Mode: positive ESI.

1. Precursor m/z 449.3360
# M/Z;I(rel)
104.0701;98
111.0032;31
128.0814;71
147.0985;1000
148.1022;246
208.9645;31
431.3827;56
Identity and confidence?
Ion formula probably C26H45N2O4+. This scan alone may not settle the call. Some main peaks are unassigned, so the spectrum may be mixed. It comes off at 11.5 min.

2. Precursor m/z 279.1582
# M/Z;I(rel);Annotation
93.0693;43;C7H9+
95.0851;397;C7H11+
109.1009;208;C8H13+
121.1005;69;C9H13+
123.1167;223;C9H15+
135.1167;70;C10H15+
137.1324;181;C10H17+
149.0231;1000;C8H5O3+
149.1330;56;C11H17+
151.1485;80;C11H19+
159.1167;58;C12H15+
163.1108;31;
173.1322;96;C13H17+
177.1280;39;
181.1220;51;C11H17O2+
187.1485;30;
191.1426;47;C13H19O+
195.1377;94;C12H19O2+
209.1534;98;C13H21O2+
223.1691;67;C14H23O2+
243.2087;38;
261.2203;88;
Annotation?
C16H23O4+; most likely C16H22O4 as [M+H]+. No structure assigned. It comes off at 11.5 min.
Ranked candidates for C16H22O4 [M+H]+: Dibutyl phthalate, CCCCOC(=O)c1ccccc1C(=O)OCCCC 30%; Diisobutyl phthalate, CC(C)COC(=O)c1ccccc1C(=O)OCC(C)C 10%; MEHP, CCCCC(CC)COC(=O)c1ccccc1C(=O)O 4%; none of these 56%

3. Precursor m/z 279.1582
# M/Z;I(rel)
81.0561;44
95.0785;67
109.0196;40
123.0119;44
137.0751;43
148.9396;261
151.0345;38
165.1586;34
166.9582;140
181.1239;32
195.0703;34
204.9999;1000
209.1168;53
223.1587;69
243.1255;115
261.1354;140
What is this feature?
The ion is C16H23O4+. This scan alone may not settle the call. Some main peaks are unassigned, so the spectrum may be mixed. It comes off at 11.5 min.

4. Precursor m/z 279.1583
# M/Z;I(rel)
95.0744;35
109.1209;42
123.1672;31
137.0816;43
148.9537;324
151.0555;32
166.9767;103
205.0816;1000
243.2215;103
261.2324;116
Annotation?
The ion is C16H23O4+. This scan alone may not settle the call. Some main peaks are unassigned, so the spectrum may be mixed. It comes off at 11.2 min.

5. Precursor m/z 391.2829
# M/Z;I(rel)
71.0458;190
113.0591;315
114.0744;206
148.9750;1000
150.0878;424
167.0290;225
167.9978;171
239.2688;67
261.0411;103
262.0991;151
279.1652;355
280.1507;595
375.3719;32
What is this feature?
Ion formula probably C24H39O4+. Some main peaks are unassigned, so the spectrum may be mixed. It comes off at 11.3 min.

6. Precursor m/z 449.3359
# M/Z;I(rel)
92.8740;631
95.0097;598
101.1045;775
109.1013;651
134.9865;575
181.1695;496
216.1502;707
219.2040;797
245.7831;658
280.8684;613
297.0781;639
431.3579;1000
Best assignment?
Ion formula probably C26H45N2O4+. This scan alone may not settle the call. It comes off at 11.4 min.

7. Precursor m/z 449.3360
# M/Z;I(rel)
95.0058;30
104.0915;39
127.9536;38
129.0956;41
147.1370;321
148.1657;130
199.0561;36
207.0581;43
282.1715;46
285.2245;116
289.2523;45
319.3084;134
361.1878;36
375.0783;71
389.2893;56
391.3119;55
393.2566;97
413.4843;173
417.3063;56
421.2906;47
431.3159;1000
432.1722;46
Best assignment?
Ion formula probably C26H45N2O4+. This scan alone may not settle the call. It comes off at 11.6 min.

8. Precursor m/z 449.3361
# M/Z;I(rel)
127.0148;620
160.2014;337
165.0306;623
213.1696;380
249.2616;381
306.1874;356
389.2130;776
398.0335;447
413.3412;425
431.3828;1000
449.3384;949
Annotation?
Ion formula probably C26H45N2O4+. This scan alone may not settle the call. It comes off at 11.2 min.

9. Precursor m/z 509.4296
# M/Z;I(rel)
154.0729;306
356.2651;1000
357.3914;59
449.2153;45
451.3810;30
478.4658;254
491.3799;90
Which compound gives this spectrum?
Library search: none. Formula candidates: C30H57N2O4+, score 0.09. It comes off at 11.1 min.

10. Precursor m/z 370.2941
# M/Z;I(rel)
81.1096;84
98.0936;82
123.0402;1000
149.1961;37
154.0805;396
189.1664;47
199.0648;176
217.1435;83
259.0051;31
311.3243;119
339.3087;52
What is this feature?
Ion formula probably C21H40NO4+. This scan alone may not settle the call. Some main peaks are unassigned, so the spectrum may be mixed. It comes off at 11.2 min.

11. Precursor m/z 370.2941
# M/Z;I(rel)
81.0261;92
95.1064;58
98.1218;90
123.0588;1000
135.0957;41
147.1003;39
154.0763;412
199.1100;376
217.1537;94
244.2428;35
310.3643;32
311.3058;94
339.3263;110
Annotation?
Ion formula probably C21H40NO4+. This scan alone may not settle the call. It comes off at 11.5 min.

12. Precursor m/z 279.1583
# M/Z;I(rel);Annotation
95.0851;224;C7H11+
109.1010;130;C8H13+
121.1008;31;
123.1167;121;C9H15+
135.1166;61;C10H15+
137.1324;115;C10H17+
149.0232;1000;C8H5O3+
149.1322;36;
151.1470;35;
173.1328;38;
177.1273;33;
195.1376;42;C12H19O2+
209.1540;69;C13H21O2+
220.9713;37;
223.1672;35;
261.2216;61;
Identity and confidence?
C16H23O4+; most likely C16H22O4 as [M+H]+. No structure assigned. It comes off at 11.2 min.
Ranked candidates for C16H22O4 [M+H]+: Dibutyl phthalate, CCCCOC(=O)c1ccccc1C(=O)OCCCC 30%; Diisobutyl phthalate, CC(C)COC(=O)c1ccccc1C(=O)OCC(C)C 7%; MEHP, CCCCC(CC)COC(=O)c1ccccc1C(=O)O 5%; none of these 58%

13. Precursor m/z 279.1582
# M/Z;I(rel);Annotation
93.0698;32;
95.0852;334;C7H11+
109.1010;214;C8H13+
121.1010;61;C9H13+
123.1168;194;C9H15+
135.1167;65;C10H15+
137.1324;138;C10H17+
149.0233;1000;C8H5O3+
149.1328;52;C11H17+
151.1480;76;C11H19+
159.1168;37;
163.1123;32;
173.1327;86;C13H17+
177.1274;48;C12H17O+
181.1219;35;
191.1424;36;
195.1384;70;C12H19O2+
209.1539;77;C13H21O2+
220.9710;33;
223.1697;50;C14H23O2+
261.2204;89;
Annotation?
C16H23O4+; most likely C16H22O4 as [M+H]+. No structure assigned. It comes off at 11.3 min.
Ranked candidates for C16H22O4 [M+H]+: Dibutyl phthalate, CCCCOC(=O)c1ccccc1C(=O)OCCCC 30%; Diisobutyl phthalate, CC(C)COC(=O)c1ccccc1C(=O)OCC(C)C 10%; MEHP, CCCCC(CC)COC(=O)c1ccccc1C(=O)O 4%; none of these 56%

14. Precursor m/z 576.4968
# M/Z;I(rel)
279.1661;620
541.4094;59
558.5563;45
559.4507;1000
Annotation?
The ion is C36H66NO4+. This scan alone may not settle the call. Some main peaks are unassigned, so the spectrum may be mixed. It comes off at 11.5 min.

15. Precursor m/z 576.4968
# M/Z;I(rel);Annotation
95.0850;322;C7H11+
102.1409;62;
109.1009;130;C8H13+
111.0335;54;
123.1170;121;C9H15+
137.1325;104;C10H17+
149.0232;1000;C8H5O3+
151.1499;55;
165.9773;45;
173.1319;61;C13H17+
175.1491;74;
187.1503;70;
193.0493;790;C10H9O4+
200.8776;50;
203.1109;48;
209.1530;70;C13H21O2+
279.2320;383;C18H31O2+
295.2235;293;
296.2257;189;
305.1859;73;
338.1319;54;
385.0944;72;
435.9146;51;
466.1558;130;
533.1035;184;
559.4716;306;C36H63O4+
Annotation?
Ion formula probably C36H66NO4+. It comes off at 11.5 min.
Ranked candidates for C36H62O4 [M+NH4]+: FAHFA 18:2/18:2, CCCCCC=CCC=CCCCCCCCC(=O)OC(C=CCC=CCCCCC)CCCCCCC(=O)O 6%; CCCCCC=CCC=CCCCCCCCC(=O)OC(CC=CCC=CCCCCCCCC(=O)O)CCC 4%; none of these 90%

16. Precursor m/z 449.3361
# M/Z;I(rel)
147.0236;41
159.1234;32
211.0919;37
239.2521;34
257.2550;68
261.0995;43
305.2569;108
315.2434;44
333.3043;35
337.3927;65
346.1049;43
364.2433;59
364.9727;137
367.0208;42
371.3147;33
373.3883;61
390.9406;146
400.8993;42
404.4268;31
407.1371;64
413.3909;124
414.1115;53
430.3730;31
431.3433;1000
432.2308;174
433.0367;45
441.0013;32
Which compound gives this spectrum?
Ion formula probably C26H45N2O4+. This scan alone may not settle the call. Some main peaks are unassigned, so the spectrum may be mixed. It comes off at 11.2 min.

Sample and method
Species: Homo sapiens
Acquired on: LTQ Velos ETD
Study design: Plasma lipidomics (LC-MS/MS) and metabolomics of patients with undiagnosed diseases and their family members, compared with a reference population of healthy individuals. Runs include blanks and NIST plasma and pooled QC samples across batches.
Method: LC-MS/MS lipidomics, positive mode
Clinical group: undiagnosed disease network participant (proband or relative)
Material: blood plasma
Data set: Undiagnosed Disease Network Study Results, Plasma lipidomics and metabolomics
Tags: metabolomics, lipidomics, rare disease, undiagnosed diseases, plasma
